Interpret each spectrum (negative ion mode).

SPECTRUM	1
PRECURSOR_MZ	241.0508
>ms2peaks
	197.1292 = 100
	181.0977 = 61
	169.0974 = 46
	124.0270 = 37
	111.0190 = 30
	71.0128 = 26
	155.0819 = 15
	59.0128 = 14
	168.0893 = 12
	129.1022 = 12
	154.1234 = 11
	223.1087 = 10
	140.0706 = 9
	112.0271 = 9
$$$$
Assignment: No confident formula. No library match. The spectrum may be mixed. RT = 0.9 min Collision energy 57.

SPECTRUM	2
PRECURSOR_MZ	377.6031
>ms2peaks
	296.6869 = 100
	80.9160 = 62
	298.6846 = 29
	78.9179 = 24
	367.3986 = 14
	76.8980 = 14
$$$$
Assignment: Reads as inorganic or metal-containing ion. Confidence 0.80. RT = 1.3 min Collision energy 57.

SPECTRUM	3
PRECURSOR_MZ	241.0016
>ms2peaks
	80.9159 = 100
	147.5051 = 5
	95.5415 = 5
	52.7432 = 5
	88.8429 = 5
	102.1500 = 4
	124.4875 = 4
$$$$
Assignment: Composition C6H9O8S-; not identified further. This ion alone may not settle the call. Much of the strong signal is not assigned to this ion. RT = 1.4 min Collision energy 57.

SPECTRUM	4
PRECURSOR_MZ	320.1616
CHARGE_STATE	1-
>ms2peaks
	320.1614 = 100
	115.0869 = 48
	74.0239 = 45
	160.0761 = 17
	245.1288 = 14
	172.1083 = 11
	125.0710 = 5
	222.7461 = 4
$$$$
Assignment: [M-H]- of C16H23N3O4; probably Val-Phe-Gly, CC(C)C(N)C(=O)NC(Cc1ccccc1)C(=O)NCC(=O)O or a near isomer. Class: Polypeptides. Confidence 0.74. RT = 2.4 min Collision energy 57.
Fragment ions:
  74.0239 C2H4NO2-
  115.0869 C5H11N2O-
  125.0710 C6H9N2O-
  160.0761 C10H10NO-
  172.1083 C7H14N3O2-
  245.1288 C14H17N2O2-
  320.1614 C16H22N3O4- (precursor)
Candidates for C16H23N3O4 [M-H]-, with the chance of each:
  Val-Phe-Gly, CC(C)C(N)C(=O)NC(Cc1ccccc1)C(=O)NCC(=O)O: 0.74
  not listed: 0.26

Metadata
MS platform: Thermo Q Exactive HF hybrid Orbitrap
Material: bacterial growth medium
Treatment: Dextromethorphanhydrobromidemonohydrate
Dose: 20 µM
Medium: Brain Heart Infusion
Run type: medium control
Sample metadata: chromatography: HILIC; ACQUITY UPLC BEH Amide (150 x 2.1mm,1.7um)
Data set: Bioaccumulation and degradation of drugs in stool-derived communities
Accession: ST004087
